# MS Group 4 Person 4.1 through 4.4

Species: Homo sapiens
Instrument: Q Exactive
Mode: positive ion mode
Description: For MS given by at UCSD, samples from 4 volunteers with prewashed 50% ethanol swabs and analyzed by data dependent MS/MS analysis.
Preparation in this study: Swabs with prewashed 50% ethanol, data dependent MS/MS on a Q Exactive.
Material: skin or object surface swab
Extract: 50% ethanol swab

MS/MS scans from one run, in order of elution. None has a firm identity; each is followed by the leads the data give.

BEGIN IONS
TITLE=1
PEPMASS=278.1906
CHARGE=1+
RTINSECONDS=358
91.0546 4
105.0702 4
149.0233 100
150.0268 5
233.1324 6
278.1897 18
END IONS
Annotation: The ion is C20H24N+. Some main peaks are unassigned, so the spectrum may be mixed.

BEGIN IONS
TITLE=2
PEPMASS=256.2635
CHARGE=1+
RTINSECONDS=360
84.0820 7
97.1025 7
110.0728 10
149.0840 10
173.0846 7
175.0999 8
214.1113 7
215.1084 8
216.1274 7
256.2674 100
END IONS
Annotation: No annotation.

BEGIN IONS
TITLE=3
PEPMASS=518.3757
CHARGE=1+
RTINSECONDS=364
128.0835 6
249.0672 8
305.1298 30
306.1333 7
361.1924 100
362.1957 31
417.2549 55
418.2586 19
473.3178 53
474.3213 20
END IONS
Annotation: Precursor loses C2H7N to 473.3178. Formula candidates: C31H53NO3P+ (score 0.13, explains 54%).

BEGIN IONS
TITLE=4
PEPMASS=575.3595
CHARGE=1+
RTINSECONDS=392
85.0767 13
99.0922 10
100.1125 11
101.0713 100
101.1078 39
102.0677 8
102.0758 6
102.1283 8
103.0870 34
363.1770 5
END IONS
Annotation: Small ions: 103.0870 C4H11N2O+, 102.1283 C6H16N+, 101.1078 C5H13N2+, 101.0713 C4H9N2O+, 100.1125 C6H14N+, 99.0922 C5H11N2+, 85.0767 C4H9N2+.

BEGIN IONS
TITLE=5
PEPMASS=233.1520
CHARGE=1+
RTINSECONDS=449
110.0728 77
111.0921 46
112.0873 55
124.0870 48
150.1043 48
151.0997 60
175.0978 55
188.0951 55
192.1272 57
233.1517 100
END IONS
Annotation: Precursor loses C2H7N to 188.0951. Small ions: 124.0870 C6H10N3+, 112.0873 C5H10N3+, 111.0921 C6H11N2+.

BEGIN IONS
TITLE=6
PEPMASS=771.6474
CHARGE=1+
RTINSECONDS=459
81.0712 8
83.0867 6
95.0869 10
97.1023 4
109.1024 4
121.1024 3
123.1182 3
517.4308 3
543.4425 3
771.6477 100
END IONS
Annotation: Ion formula probably C47H88NaO6+.

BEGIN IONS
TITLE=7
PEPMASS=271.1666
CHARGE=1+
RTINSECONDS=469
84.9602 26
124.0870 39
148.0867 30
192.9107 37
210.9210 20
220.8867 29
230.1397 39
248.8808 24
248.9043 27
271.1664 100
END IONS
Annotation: Ion formula probably C14H19N6+. Another ion of the same compound would help confirm this. Some main peaks are unassigned, so the spectrum may be mixed.

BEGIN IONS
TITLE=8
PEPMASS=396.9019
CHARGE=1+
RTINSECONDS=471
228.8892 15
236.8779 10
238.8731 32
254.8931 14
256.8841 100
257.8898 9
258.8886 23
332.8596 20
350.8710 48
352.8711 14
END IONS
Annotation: Likely inorganic or metal-containing ion.
